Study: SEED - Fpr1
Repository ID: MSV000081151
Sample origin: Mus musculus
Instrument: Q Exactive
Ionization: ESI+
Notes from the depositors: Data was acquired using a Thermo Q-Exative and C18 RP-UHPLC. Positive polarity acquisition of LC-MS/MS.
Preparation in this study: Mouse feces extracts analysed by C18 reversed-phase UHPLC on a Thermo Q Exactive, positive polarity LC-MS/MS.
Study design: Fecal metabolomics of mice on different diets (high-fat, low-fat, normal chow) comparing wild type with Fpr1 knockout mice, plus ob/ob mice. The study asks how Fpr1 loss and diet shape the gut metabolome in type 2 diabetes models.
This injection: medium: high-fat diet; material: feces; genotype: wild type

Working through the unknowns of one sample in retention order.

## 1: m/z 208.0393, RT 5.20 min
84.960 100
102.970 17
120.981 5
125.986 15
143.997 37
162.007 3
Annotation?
Probably not a sample metabolite as such: calcium adduct ion, CaC7H10N3O2+. (p = 0.80)

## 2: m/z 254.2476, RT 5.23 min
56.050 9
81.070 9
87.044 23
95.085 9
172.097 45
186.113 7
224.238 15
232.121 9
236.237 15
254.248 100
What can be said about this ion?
Tentative composition C16H32NO+. (p = 0.67).
Peaks: m/z 56.050 C3H6N+; m/z 81.070 C6H9+; m/z 95.085 C7H11+; m/z 224.238 C15H30N+ loss of CH2O; m/z 236.237 C16H30N+ loss of H2O; m/z 254.248 C16H32NO+ precursor

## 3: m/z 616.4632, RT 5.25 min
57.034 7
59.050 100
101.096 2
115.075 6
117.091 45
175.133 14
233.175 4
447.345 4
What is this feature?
[M+NH4]+ of C30H62O11, probably PPG (10), CC(O)COC(C)COC(C)COC(C)COC(C)COC(C)COC(C)COC(C)COC(C)COC(C)CO. Class: Organooxygen compounds. (p = 0.81).
Peaks: m/z 57.034 C3H5O+; m/z 59.050 C3H7O+; m/z 115.075 C6H11O2+; m/z 117.091 C6H13O2+; m/z 175.133 C9H19O3+
Candidates for C30H62O11 [M+NH4]+, with the chance of each: PPG (10), CC(O)COC(C)COC(C)COC(C)COC(C)COC(C)COC(C)COC(C)COC(C)COC(C)CO (81%); CC(O)COC(C)COC(C)COC(C)COC(C)COCC(C)OCC(C)OCC(C)OCC(C)OCC(C)O (6%); something else (13%)

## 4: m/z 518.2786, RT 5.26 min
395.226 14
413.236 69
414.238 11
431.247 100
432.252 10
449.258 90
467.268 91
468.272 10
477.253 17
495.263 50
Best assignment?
Formula candidates: C25H44NO8S+ (score 0.09, explains 77%). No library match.

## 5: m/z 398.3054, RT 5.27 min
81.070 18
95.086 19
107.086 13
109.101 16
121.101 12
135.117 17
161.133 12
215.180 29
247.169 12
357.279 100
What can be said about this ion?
Tentative composition C26H40NO2+. (p = 0.65).
Peaks: m/z 81.070 C6H9+; m/z 95.086 C7H11+; m/z 107.086 C8H11+; m/z 109.101 C8H13+; m/z 121.101 C9H13+; m/z 135.117 C10H15+; m/z 161.133 C12H17+; m/z 215.180 C16H23+; m/z 247.169 C16H23O2+; m/z 357.279 C24H37O2+ loss of C2H3N
Candidates for C26H43NO4 [M+H-2H2O]+, with the chance of each: CC(=O)NC1CC2CC(O)CCC2(C)C2CCC3(C)C(C(C)CCC(=O)O)CCC3C12 (10%); CC(=O)NC1CCC2(C)C(C1)CC(O)C1C2CCC2(C)C(C(C)CCC(=O)O)CCC12 (in silico) (7%); something else (83%)

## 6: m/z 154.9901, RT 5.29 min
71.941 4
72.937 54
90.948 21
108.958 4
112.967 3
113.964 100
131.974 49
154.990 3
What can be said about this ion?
Likely inorganic or metal-containing ion. (p = 0.80)

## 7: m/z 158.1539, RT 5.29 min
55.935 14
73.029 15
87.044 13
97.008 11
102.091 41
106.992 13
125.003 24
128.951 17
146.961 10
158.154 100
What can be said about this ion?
C9H20NO+; most likely C9H19NO as [M+H]+. No structure assigned.

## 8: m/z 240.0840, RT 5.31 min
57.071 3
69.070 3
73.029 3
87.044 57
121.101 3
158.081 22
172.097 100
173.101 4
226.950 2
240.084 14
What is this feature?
Tentative composition C9H15NNaO5+. This ion alone may not settle the call. (p = 0.86).
Peaks: m/z 87.044 C4H7O2+; m/z 158.081 C7H12NO3+ loss of C2H3NaO2; m/z 172.097 C8H14NO3+ loss of CHNaO2; m/z 240.084 C9H15NNaO5+ precursor

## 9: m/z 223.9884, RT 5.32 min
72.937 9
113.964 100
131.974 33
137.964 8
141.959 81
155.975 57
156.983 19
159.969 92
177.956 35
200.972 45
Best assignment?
Likely inorganic or metal-containing ion. (p = 0.80)

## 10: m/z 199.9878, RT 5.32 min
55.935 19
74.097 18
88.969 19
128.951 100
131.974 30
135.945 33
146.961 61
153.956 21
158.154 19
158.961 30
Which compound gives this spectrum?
Likely inorganic or metal-containing ion. (p = 0.80)

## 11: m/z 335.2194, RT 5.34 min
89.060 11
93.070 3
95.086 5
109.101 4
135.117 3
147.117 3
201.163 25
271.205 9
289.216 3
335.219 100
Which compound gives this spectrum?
Fragments with one fitting formula: 135.117 C10H15+, 109.101 C8H13+, 95.086 C7H11+, 93.070 C7H9+, 89.060 C4H9O2+. Commonly read as 89.060 (polyethylene glycol unit), though other structures fit. Formula: undetermined. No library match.

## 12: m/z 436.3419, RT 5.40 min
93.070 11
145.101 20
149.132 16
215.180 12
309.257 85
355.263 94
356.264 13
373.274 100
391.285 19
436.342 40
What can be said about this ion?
C26H46NO4+; most likely C26H42O4 as [M+NH4]+. No structure assigned. Class: Steroids and steroid derivatives. (p = 0.87).
Peaks: m/z 93.070 C7H9+; m/z 145.101 C11H13+; m/z 149.132 C11H17+; m/z 215.180 C16H23+; m/z 309.257 C23H33+; m/z 355.263 C24H35O2+ loss of C2H11NO2; m/z 373.274 C24H37O3+ loss of C2H9NO; m/z 391.285 C24H39O4+ loss of C2H7N; m/z 436.342 C26H46NO4+ precursor
Candidates for C26H42O4 [M+NH4]+, with the chance of each: CCOC(=O)CCC(C)C1CCC2C3CCC4CC(O)CCC4(C)C3CC(=O)C12C (in silico) (13%); COC(=O)CCC(C)C1CCC2C3CCC4CC(OC)CCC4(C)C3CC(=O)C12C (6%); something else (81%)

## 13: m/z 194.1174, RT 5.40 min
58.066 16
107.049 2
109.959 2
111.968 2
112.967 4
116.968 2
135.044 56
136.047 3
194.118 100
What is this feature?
[M]+ of C11H16NO2; best candidate, uncertain: (4-carboxyphenyl)methyl-trimethylazanium, C[N+](C)(C)Cc1ccc(C(=O)O)cc1. (p = 0.57).
Peaks: m/z 58.066 C3H8N+; m/z 107.049 C7H7O+ loss of C4H9NO; m/z 135.044 C8H7O2+ loss of C3H9N; m/z 194.118 C11H16NO2+ precursor
Candidates for C11H16NO2 [M]+, with the chance of each: (4-carboxyphenyl)methyl-trimethylazanium, C[N+](C)(C)Cc1ccc(C(=O)O)cc1 (57%); (3-carboxyphenyl)methyl-trimethylazanium, C[N+](C)(C)Cc1cccc(C(=O)O)c1 (6%); something else (37%)

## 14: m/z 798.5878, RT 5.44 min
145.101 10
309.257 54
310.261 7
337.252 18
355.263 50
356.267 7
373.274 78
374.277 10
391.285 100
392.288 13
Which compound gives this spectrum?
Likely 12-Ketolithocholic acid, CC(CCC(=O)O)C1CCC2C3CCC4CC(O)CCC4(C)C3CC(=O)C12C or a close isomer (C24H38O4, [2M+NH4]+). Class: Steroids and steroid derivatives. This ion alone may not settle the call. (p = 0.78).
Peaks: m/z 145.101 C11H13+; m/z 309.257 C23H33+; m/z 337.252 C24H33O+; m/z 355.263 C24H35O2+; m/z 373.274 C24H37O3+; m/z 391.285 C24H39O4+

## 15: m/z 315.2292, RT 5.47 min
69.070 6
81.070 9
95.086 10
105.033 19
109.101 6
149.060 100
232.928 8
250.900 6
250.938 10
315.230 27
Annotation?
Ion formula C19H32NaO2+; adduct and structure open. This ion alone may not settle the call.

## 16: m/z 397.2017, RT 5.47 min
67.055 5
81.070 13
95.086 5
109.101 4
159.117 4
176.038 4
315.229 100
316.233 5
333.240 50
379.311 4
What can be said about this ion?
Fragments with one fitting formula: 95.086 C7H11+, 81.070 C6H9+, 67.055 C5H7+. Formula: undetermined. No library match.

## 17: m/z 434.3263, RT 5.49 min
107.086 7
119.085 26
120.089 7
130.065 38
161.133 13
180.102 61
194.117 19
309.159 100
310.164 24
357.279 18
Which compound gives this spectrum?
Fragments with one fitting formula: 161.133 C12H17+, 130.065 C9H8N+, 119.085 C9H11+, 107.086 C8H11+. Commonly read as 130.065 (indole methylene), though other structures fit. Formula: undetermined. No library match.

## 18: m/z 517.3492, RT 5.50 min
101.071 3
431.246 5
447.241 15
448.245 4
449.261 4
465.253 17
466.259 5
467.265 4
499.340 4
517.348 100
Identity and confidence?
Ion formula C29H50NaO6+; adduct and structure open. This scan alone may not settle the call.

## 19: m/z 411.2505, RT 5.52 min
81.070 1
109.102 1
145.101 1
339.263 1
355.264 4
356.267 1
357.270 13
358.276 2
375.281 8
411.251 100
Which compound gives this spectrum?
Ion formula C24H36NaO4+; adduct and structure open. This ion alone may not settle the call.

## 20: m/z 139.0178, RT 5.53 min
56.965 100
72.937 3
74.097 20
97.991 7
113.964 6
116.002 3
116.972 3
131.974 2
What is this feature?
Likely inorganic or metal-containing ion. (p = 0.80)

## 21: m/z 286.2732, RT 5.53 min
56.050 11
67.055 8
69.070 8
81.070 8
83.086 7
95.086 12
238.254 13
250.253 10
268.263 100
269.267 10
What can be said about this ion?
C17H36NO2+; most likely C17H35NO2 as [M+H]+. No structure assigned. Class: Organooxygen compounds. (p = 0.97).
Peaks: m/z 56.050 C3H6N+; m/z 67.055 C5H7+; m/z 69.070 C5H9+; m/z 81.070 C6H9+; m/z 83.086 C6H11+; m/z 95.086 C7H11+; m/z 238.254 C16H32N+ loss of CH4O2; m/z 250.253 C17H32N+ loss of 2 H2O; m/z 268.263 C17H34NO+ loss of H2O

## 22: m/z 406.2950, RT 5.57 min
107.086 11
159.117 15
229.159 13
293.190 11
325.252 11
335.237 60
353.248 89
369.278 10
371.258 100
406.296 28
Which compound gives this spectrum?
[M+NH4]+ of C24H36O4; a weak lead is 3,12-Diketocholanic acid, CC(CCC(=O)O)C1CCC2C3CCC4CC(=O)CCC4(C)C3CC(=O)C12C or something close to it. (p = 0.51).
Peaks: m/z 107.086 C8H11+; m/z 159.117 C12H15+; m/z 229.159 C16H21O+; m/z 293.190 C21H25O+; m/z 325.252 C23H33O+ loss of CH7NO3; m/z 335.237 C24H31O+ loss of H9NO3; m/z 353.248 C24H33O2+ loss of 2 H2O + NH3; m/z 371.258 C24H35O3+ loss of H2O + NH3; m/z 406.296 C24H40NO4+ precursor
Candidates for C24H36O4 [M+NH4]+, with the chance of each: 3,12-Diketocholanic acid, CC(CCC(=O)O)C1CCC2C3CCC4CC(=O)CCC4(C)C3CC(=O)C12C (42%); 3,7-Diketocholanic acid, CC(CCC(=O)O)C1CCC2C3C(=O)CC4CC(=O)CCC4(C)C3CCC12C (11%); 3,6-Diketocholanic acid, CC(CCC(=O)O)C1CCC2C3CC(=O)C4CC(=O)CCC4(C)C3CCC12C (5%); 3beta-Hydroxy-19-oxochol-5-en-24-oic Acid, CC(CCC(=O)O)C1CCC2C3CC=C4CC(O)CCC4(C=O)C3CCC12C (5%); 7,12-Dioxo-5beta-cholan-24-oic acid, CC(CCC(=O)O)C1CCC2C3C(=O)CC4CCCCC4(C)C3CC(=O)C12C (4%); something else (33%)

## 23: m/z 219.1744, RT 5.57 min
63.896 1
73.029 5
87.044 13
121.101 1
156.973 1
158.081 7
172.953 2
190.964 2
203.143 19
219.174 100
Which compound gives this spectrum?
Fragments with one fitting formula: 121.101 C9H13+. Formula: undetermined. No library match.

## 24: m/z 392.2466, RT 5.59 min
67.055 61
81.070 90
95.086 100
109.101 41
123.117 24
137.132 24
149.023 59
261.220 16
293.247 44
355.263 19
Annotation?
Formula candidates: C19H38NO5S+ (score 0.80, explains 92%). Top candidate: [M+H]+ of C19H37NO5S. Under C19H38NO5S+: fragments: 293.247 C19H33O2+, 261.220 C18H29O+, 149.023 C8H5O3+, 137.132 C10H17+, 123.117 C9H15+, 109.101 C8H13+, 95.086 C7H11+, 81.070 C6H9+, 67.055 C5H7+. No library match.

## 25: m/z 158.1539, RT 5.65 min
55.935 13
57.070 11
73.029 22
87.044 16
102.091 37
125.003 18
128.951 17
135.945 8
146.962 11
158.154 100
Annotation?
C9H20NO+; most likely C9H19NO as [M+H]+. No structure assigned.

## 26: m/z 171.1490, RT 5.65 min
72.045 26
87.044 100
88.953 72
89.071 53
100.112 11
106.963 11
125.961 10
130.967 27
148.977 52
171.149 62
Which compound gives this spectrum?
C9H19N2O+; most likely C9H18N2O as [M+H]+. No structure assigned. Much of the strong signal is not assigned to this ion.

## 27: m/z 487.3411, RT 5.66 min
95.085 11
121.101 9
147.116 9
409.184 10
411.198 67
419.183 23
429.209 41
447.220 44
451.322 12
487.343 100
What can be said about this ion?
Ion formula C30H47O5+; adduct and structure open. This scan alone may not settle the call. Much of the strong signal is not assigned to this ion.

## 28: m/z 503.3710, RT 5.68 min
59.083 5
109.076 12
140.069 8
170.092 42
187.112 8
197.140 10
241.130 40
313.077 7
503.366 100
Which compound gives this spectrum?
Fragments with one fitting formula: 170.092 C7H12N3O2+, 109.076 C6H9N2+. Formula: undetermined. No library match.

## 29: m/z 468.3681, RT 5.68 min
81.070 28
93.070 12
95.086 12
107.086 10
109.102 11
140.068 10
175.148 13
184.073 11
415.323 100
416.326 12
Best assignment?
Ion formula C27H50NO5+; adduct and structure open.

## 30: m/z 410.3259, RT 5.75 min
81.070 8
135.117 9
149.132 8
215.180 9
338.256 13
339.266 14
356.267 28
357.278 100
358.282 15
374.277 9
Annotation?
Likely Deoxycholic acid, CC(CCC(=O)O)C1CCC2C3CCC4CC(O)CCC4(C)C3CC(O)C12C or a close isomer (C24H40O4, [M+NH4]+). Class: Steroids and steroid derivatives. (p = 0.84).
Peaks: m/z 81.070 C6H9+; m/z 135.117 C10H15+; m/z 149.132 C11H17+; m/z 215.180 C16H23+; m/z 357.278 C24H37O2+ loss of 2 H2O + NH3
Candidates for C24H40O4 [M+NH4]+, with the chance of each: Deoxycholic acid, CC(CCC(=O)O)C1CCC2C3CCC4CC(O)CCC4(C)C3CC(O)C12C (41%); Hyodeoxycholic acid, CC(CCC(=O)O)C1CCC2C3CC(O)C4CC(O)CCC4(C)C3CCC12C (8%); ChenoDeoxyCholic acid, CC(CCC(=O)O)C1CCC2C3C(O)CC4CC(O)CCC4(C)C3CCC12C (8%); CC(CCC(=O)O)C1CCC2C3CCC4CC(O)CCC4(C)C3C(O)CC12C (4%); 11beta,12beta-Dihydroxy-5beta-cholan-24-oic Acid, CC(CCC(=O)O)C1CCC2C3CCC4CCCCC4(C)C3C(O)C(O)C12C (4%); something else (35%)
